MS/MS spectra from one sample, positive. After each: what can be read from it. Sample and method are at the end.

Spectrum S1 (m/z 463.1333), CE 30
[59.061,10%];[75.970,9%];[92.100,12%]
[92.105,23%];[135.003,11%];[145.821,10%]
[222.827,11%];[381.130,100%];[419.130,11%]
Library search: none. Tentative formulas, best first: C23H20FN6O2S+, score 0.17. Small ions: 59.061 C2H7N2+. Eluted at 0.5 min.

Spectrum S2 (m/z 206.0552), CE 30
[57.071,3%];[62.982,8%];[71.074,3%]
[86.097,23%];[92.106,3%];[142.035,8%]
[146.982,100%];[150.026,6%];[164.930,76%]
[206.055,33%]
[M+Na]+ of C5H14NO4P; best candidate, uncertain: Phosphocholine, C[N+](C)(C)CCOP(=O)([O-])O. Eluted at 0.5 min.
Ranked candidates for C5H14NO4P [M+Na]+: 0.67 Phosphocholine, C[N+](C)(C)CCOP(=O)([O-])O | 0.33 other
Fragment ions: 86.097 = C5H12N+ | 146.982 = C2H5NaO4P+ (loss of C3H9N) | 206.055 = precursor

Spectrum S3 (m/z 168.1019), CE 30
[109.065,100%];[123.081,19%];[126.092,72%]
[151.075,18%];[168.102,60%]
Likely formula C9H13NO2 ([M+H]+, ion C9H14NO2+). Eluted at 0.5 min.
Ranked candidates: 0.48 Azaspirodecanedione, O=C1CC2(CCCC2)CC(=O)N1 as [M+H]+ | 0.12 p-Tolyl acetate, CC(=O)Oc1ccc(C)cc1 as [M+NH4]+ | 0.04 o-Tolyl acetate, CC(=O)Oc1ccccc1C as [M+NH4]+ | 0.36 other
Fragment ions: 109.065 = C7H9O+ (loss of C2H5NO) | 123.081 = C8H11O+ (loss of CH3NO) | 126.092 = C7H12NO+ (loss of C2H2O) | 151.075 = C9H11O2+ (loss of NH3) | 168.102 = precursor

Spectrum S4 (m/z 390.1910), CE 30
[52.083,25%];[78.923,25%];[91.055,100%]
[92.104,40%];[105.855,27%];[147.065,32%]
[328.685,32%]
Best ion formula, uncertain: C21H28NO6+. Some main peaks are unassigned, so the spectrum may be mixed. Eluted at 0.5 min.

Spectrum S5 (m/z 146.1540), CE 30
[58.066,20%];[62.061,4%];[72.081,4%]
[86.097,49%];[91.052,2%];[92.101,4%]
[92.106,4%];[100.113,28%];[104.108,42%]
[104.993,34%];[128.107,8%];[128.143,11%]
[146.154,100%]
Likely formula C8H19NO ([M+H]+, ion C8H20NO+). Class: Organonitrogen compounds. Eluted at 0.5 min.
Ranked candidates for C8H19NO [M+H]+: 0.31 N-ethyl-N-propylpropan-1-amine oxide, CCC[N+]([O-])(CC)CCC | 0.06 CCCC[N+](C)([O-])CCC (in silico) | 0.63 other
Fragment ions: 58.066 = C3H8N+ (loss of C5H12O) | 62.061 = C2H8NO+ (loss of C6H12) | 72.081 = C4H10N+ (loss of C4H10O) | 86.097 = C5H12N+ (loss of C3H8O) | 100.113 = C6H14N+ (loss of C2H6O) | 104.108 = C5H14NO+ (loss of C3H6) | 128.143 = C8H18N+ (loss of H2O) | 146.154 = precursor

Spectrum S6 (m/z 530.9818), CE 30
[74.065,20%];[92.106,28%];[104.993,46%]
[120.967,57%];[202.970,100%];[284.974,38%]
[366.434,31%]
Likely inorganic or metal-containing ion. Eluted at 0.5 min.

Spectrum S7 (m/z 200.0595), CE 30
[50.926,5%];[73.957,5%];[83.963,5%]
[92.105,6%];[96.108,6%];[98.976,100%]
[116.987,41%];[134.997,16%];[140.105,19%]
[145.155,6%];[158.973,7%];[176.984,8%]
Likely calcium adduct ion: CaC7H14NO3+. Eluted at 0.5 min.

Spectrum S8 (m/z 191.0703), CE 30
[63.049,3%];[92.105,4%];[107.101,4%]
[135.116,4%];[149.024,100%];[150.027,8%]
Ion formula C11H11O3+; adduct and structure open. A better scan would help confirm this. The spectrum may be mixed. Eluted at 0.5 min.
Ranked candidates for C11H12O4 [M+H-H2O]+: 0.36 2-propoxycarbonylbenzoic acid, CCCOC(=O)c1ccccc1C(=O)O | 0.64 other
Fragment ions: 149.024 = C8H5O3+ (loss of C3H6)

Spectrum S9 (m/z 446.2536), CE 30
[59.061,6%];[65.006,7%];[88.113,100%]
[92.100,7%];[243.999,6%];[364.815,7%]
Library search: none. No formula scored well. Small ions: 88.113 C5H14N+, 59.061 C2H7N2+. Eluted at 0.5 min.

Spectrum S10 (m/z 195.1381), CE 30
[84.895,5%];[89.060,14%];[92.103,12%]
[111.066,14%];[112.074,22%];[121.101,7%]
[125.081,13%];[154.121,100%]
Best ion formula, uncertain: C12H19O2+. Some main peaks are unassigned, so the spectrum may be mixed. The spectrum may be mixed. Eluted at 0.5 min.

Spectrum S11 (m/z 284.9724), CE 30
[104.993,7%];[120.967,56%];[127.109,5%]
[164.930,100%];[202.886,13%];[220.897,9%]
Likely inorganic or metal-containing ion. Eluted at 0.5 min.

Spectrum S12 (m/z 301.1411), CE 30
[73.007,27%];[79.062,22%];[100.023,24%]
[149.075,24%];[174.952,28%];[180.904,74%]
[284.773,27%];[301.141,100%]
Ion formula C16H22NaO4+; adduct and structure open. Another ion of the same compound would help confirm this. Some main peaks are unassigned, so the spectrum may be mixed. Eluted at 0.6 min.

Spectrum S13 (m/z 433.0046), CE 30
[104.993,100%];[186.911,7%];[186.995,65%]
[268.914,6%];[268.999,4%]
Likely salt cluster ion: C10H15O10Na6+. Eluted at 0.6 min.

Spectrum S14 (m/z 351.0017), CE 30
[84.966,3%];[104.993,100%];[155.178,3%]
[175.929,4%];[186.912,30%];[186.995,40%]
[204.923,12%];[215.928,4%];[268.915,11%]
Likely salt cluster ion: C8H12O8Na5+. Eluted at 0.6 min.

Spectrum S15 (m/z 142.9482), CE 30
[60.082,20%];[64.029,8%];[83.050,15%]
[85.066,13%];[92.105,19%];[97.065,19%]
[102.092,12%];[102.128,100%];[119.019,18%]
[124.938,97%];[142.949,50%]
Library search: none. No formula scored well. Losses from the precursor: H2O to 124.938. Eluted at 0.6 min.

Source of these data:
Source: Homo sapiens
MS platform: Thermo Q Exactive Orbitrap
Extract: methanol
Strain: A375
Method: positive ion mode, C18 reversed phase
Material: melanoma cells
This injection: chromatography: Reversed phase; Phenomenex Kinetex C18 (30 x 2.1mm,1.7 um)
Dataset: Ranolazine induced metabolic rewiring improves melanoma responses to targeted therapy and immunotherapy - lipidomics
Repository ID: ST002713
